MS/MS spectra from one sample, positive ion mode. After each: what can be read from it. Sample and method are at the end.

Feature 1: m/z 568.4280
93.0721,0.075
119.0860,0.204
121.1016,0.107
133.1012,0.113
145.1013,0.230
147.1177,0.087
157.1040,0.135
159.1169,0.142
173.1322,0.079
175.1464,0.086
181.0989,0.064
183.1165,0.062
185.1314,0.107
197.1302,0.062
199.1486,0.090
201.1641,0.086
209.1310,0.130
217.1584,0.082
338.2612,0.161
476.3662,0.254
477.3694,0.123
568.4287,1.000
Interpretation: By mass alone: 173.1322 C13H17+, 159.1169 C12H15+, 145.1013 C11H13+, 133.1012 C10H13+, 121.1016 C9H13+, 119.0860 C9H11+. Retention time: 493 s.

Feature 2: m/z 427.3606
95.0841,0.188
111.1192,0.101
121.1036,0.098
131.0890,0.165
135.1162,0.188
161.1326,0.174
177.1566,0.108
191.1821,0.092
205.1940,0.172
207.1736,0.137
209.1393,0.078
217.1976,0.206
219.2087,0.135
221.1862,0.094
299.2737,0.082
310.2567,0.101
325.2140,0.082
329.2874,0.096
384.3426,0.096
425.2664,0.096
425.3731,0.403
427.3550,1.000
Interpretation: By mass alone: 161.1326 C12H17+. Retention time: 494 s.

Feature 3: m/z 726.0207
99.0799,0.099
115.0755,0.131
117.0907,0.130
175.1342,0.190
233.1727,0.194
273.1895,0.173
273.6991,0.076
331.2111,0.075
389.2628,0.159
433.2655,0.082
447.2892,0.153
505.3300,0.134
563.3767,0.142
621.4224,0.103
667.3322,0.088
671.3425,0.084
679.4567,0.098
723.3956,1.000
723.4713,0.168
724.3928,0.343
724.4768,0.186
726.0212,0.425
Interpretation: By mass alone: 117.0907 C6H13O2+, 115.0755 C6H11O2+. Retention time: 494 s.

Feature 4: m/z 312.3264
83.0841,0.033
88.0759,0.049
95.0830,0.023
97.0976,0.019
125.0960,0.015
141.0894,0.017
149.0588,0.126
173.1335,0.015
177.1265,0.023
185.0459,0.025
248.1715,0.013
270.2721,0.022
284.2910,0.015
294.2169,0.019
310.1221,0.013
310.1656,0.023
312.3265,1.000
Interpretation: Tentative composition C20H42NO+. A better scan would help confirm this. Retention time: 495 s.

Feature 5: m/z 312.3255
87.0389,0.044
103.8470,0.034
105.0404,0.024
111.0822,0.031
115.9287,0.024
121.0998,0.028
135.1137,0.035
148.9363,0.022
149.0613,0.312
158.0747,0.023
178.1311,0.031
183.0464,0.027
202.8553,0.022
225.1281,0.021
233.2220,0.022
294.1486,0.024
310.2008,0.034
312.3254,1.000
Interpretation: Tentative composition C20H42NO+. A better scan would help confirm this. Retention time: 496 s.

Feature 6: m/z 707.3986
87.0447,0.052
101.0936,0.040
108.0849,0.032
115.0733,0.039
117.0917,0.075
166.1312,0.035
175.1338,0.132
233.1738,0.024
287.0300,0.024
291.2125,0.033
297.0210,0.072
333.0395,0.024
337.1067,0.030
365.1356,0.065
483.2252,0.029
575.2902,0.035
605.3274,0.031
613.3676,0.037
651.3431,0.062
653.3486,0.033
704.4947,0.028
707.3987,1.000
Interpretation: Tentative composition C36H60NaO12+. Retention time: 497 s.

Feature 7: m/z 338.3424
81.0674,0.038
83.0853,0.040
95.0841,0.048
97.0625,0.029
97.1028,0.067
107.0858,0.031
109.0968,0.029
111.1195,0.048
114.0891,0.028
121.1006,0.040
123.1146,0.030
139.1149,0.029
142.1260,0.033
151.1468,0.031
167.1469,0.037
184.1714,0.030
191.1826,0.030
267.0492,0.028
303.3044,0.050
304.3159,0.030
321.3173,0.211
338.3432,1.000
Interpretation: Tentative composition C22H44NO+. Retention time: 497 s.

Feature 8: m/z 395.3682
81.0697,0.083 <C6H9+>
93.0705,0.034 <C7H9+>
95.0849,0.043 <C7H11+>
97.1003,0.062 <C7H13+>
105.0700,0.030 <C8H9+>
109.1007,0.050 <C8H13+>
111.1155,0.041
125.1334,0.033 <C9H17+>
131.0874,0.054
133.1010,0.075 <C10H13+>
137.1310,0.036
143.0843,0.036
145.1013,0.217 <C11H13+>
147.1167,0.097 <C11H15+>
157.1014,0.061 <C12H13+>
159.1182,0.158
161.1336,0.032 <C12H17+>
173.1333,0.037 <C13H17+>
199.1491,0.070 <C15H19+ (loss of C14H28)>
213.1673,0.040
255.2132,0.048
395.3677,1.000 <precursor>
Interpretation: Tentative composition C29H47+. Confidence 0.88. Retention time: 499 s.
Structure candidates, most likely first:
Ikshusterol, CCC(CCC(C)C1CCC2C3C(O)C=C4CC(O)CCC4(C)C3CCC12C)C(C)C as [M+H-2H2O]+, p=19%
Stigmast-4-ene-3,6-diol, CCC(CCC(C)C1CCC2C3CC(O)C4=CC(O)CCC4(C)C3CCC12C)C(C)C as [M+H-2H2O]+, p=4%
CCC(CCC(C)C1CCC2C3C=CC4=CC=CCC4(C)C3CCC12C)C(C)C as [M+H]+, p=4%
something else, p=73%

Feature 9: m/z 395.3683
81.0697,0.069 <C6H9+>
85.1012,0.023 <C6H13+>
95.0856,0.035 <C7H11+>
97.1015,0.027 <C7H13+>
107.0853,0.031 <C8H11+>
109.1016,0.034 <C8H13+>
119.0852,0.024 <C9H11+>
131.0862,0.034 <C10H11+>
133.1012,0.106 <C10H13+>
145.1013,0.126 <C11H13+>
146.1052,0.022
147.1165,0.093 <C11H15+>
157.1009,0.029 <C12H13+>
159.1169,0.133 <C12H15+>
161.1324,0.025 <C12H17+>
173.1328,0.052 <C13H17+>
199.1499,0.023
213.1643,0.029 <C16H21+ (loss of C13H26)>
241.1940,0.028
255.2122,0.026
275.2738,0.031 <C20H35+ (loss of C9H12)>
395.3686,1.000 <precursor>
Interpretation: Tentative composition C29H47+. Confidence 0.88. Retention time: 500 s.
Structure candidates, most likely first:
Ikshusterol, CCC(CCC(C)C1CCC2C3C(O)C=C4CC(O)CCC4(C)C3CCC12C)C(C)C as [M+H-2H2O]+, p=19%
Stigmast-4-ene-3,6-diol, CCC(CCC(C)C1CCC2C3CC(O)C4=CC(O)CCC4(C)C3CCC12C)C(C)C as [M+H-2H2O]+, p=4%
CCC(CCC(C)C1CCC2C3C=CC4=CC=CCC4(C)C3CCC12C)C(C)C as [M+H]+, p=4%
something else, p=73%

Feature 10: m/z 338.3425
81.0706,0.054 <C6H9+>
83.0849,0.030 <C6H11+>
95.0853,0.048 <C7H11+>
97.1015,0.058 <C7H13+>
107.0891,0.020
109.1017,0.033 <C8H13+>
111.0801,0.023 <C7H11O+>
111.1163,0.040 <C8H15+>
114.0907,0.056 <C6H12NO+>
121.1031,0.033
123.1176,0.033 <C9H15+>
128.1087,0.025
135.1168,0.037 <C10H15+>
149.1322,0.029 <C11H17+ (loss of C11H27NO)>
153.1257,0.047
163.1484,0.033 <C12H19+ (loss of C10H25NO)>
198.1882,0.032
268.2600,0.022
303.3057,0.046 <C22H39+ (loss of H2O + NH3)>
321.3177,0.126
322.3206,0.035
338.3426,1.000 <precursor>
Interpretation: Composition C22H44NO+; not identified further. Likely class: Fatty Acyls. Confidence 0.99. Retention time: 500 s.

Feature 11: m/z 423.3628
95.0858,0.196 <C7H11+>
107.0853,0.134 <C8H11+>
109.1016,0.219 <C8H13+>
121.1019,0.179 <C9H13+>
123.1169,0.130 <C9H15+>
133.1025,0.133
135.1166,0.173 <C10H15+>
137.1324,0.098 <C10H17+>
147.1174,0.164 <C11H15+>
149.1329,0.105 <C11H17+>
161.1293,0.115
175.1499,0.117
201.1650,0.153
205.1623,0.142
205.1937,0.102
217.1958,0.127 <C16H25+>
219.1754,0.310 <C15H23O+>
231.2100,0.143 <C17H27+ (loss of C13H20O)>
327.2685,0.427 <C23H35O+ (loss of C7H12)>
328.2728,0.115
339.2675,0.151 <C24H35O+ (loss of C6H12)>
423.3633,1.000 <precursor>
Interpretation: C30H47O+; most likely C30H46O as [M+H]+. No structure assigned. Confidence 0.82. Retention time: 500 s.

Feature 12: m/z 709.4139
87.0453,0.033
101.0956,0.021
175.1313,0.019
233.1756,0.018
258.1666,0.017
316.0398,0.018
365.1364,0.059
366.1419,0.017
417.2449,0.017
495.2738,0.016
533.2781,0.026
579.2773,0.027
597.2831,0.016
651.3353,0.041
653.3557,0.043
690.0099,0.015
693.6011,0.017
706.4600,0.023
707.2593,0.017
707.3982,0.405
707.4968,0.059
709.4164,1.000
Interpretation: Tentative composition C36H62NaO12+. Retention time: 500 s.

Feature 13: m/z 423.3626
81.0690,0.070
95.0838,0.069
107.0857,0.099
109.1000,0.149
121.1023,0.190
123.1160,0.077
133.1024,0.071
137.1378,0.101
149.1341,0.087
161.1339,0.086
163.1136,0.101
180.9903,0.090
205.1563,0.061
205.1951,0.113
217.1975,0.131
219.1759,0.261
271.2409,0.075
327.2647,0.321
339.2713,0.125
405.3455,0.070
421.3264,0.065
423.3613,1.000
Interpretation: Composition C30H47O+; not identified further. A better scan would help confirm this. Retention time: 501 s.

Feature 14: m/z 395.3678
81.0701,0.068 <C6H9+>
85.1016,0.026 <C6H13+>
95.0856,0.035 <C7H11+>
97.1007,0.024 <C7H13+>
107.0853,0.025 <C8H11+>
109.1012,0.025 <C8H13+>
119.0857,0.023 <C9H11+>
123.1172,0.024 <C9H15+>
131.0854,0.035 <C10H11+>
133.1011,0.092 <C10H13+>
145.1014,0.132 <C11H13+>
147.1168,0.072 <C11H15+>
149.1328,0.025 <C11H17+>
157.1024,0.026
159.1170,0.131 <C12H15+>
173.1316,0.041
199.1488,0.025 <C15H19+ (loss of C14H28)>
213.1637,0.025 <C16H21+ (loss of C13H26)>
241.1956,0.023 <C18H25+ (loss of C11H22)>
255.2109,0.030 <C19H27+ (loss of C10H20)>
275.2744,0.032 <C20H35+ (loss of C9H12)>
395.3679,1.000 <precursor>
Interpretation: Tentative composition C29H47+. Likely class: Steroids and steroid derivatives. Confidence 0.88. Retention time: 501 s.
Structure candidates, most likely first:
Ikshusterol, CCC(CCC(C)C1CCC2C3C(O)C=C4CC(O)CCC4(C)C3CCC12C)C(C)C as [M+H-2H2O]+, p=19%
Stigmast-4-ene-3,6-diol, CCC(CCC(C)C1CCC2C3CC(O)C4=CC(O)CCC4(C)C3CCC12C)C(C)C as [M+H-2H2O]+, p=4%
CCC(CCC(C)C1CCC2C3C=CC4=CC=CCC4(C)C3CCC12C)C(C)C as [M+H]+, p=4%
something else, p=73%

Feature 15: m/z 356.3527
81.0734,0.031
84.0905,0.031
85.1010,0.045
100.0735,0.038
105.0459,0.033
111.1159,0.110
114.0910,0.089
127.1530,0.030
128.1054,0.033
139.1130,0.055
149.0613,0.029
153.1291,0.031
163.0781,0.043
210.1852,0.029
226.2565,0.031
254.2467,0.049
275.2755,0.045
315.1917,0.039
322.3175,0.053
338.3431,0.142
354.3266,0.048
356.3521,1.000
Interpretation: Composition C22H46NO2+; not identified further. Retention time: 502 s.

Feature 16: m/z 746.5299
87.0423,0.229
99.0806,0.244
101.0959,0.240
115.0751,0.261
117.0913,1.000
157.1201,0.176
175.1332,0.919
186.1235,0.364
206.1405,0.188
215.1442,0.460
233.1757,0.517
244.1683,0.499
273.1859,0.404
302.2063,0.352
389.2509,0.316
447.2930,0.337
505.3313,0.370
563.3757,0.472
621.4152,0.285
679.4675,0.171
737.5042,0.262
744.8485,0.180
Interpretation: By mass alone: 117.0913 C6H13O2+, 115.0751 C6H11O2+, 101.0959 C6H13O+, 99.0806 C6H11O+. Retention time: 502 s.

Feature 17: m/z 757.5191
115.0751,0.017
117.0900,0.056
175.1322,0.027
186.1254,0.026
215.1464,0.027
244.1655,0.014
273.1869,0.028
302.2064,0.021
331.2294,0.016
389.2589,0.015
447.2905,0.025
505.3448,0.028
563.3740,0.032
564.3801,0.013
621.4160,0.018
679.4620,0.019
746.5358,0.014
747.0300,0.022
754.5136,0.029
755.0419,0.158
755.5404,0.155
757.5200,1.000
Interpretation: By mass alone: 115.0751 C6H11O2+. Retention time: 503 s.

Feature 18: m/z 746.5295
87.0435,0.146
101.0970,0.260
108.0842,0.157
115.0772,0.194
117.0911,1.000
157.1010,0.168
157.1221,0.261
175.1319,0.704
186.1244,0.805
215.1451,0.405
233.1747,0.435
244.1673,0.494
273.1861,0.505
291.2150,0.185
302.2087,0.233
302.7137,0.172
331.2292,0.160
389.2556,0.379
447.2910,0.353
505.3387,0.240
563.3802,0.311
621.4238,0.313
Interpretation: By mass alone: 157.1221 C9H17O2+, 157.1010 C12H13+, 117.0911 C6H13O2+. Retention time: 503 s.

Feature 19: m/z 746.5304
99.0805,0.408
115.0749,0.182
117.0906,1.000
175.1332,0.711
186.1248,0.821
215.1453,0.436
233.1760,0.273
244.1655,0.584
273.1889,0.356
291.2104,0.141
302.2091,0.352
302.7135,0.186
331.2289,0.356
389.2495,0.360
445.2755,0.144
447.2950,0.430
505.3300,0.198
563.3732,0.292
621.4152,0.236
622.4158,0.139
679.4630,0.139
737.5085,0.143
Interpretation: By mass alone: 117.0906 C6H13O2+, 99.0805 C6H11O+. Retention time: 504 s.

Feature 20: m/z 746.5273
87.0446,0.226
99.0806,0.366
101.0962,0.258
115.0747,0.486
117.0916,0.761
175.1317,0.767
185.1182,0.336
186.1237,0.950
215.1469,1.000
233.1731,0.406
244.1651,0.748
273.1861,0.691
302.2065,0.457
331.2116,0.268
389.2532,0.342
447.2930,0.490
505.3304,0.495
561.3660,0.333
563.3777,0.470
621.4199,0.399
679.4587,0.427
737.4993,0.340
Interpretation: By mass alone: 117.0916 C6H13O2+, 101.0962 C6H13O+, 99.0806 C6H11O+, 87.0446 C4H7O2+. Retention time: 505 s.

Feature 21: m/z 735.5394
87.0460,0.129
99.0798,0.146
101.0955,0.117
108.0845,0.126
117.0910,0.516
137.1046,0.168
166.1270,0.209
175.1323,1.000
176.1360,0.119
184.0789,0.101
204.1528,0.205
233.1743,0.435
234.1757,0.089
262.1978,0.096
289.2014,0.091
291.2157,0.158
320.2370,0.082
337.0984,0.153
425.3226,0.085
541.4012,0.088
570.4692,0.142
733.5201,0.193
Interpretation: By mass alone: 117.0910 C6H13O2+. Retention time: 505 s.

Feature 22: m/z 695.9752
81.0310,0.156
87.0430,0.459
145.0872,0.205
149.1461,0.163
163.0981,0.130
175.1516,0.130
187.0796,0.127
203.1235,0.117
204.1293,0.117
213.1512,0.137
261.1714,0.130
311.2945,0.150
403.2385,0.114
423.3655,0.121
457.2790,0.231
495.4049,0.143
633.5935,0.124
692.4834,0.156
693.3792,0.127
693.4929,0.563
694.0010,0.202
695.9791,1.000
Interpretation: By mass alone: 163.0981 C8H11N4+. Retention time: 507 s.

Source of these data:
Organism: Homo sapiens
Mass spectrometer: maXis
Sample metadata: material: feces
Study: Danone fermentation study
Keywords: fecal, fermentation, fermented foods
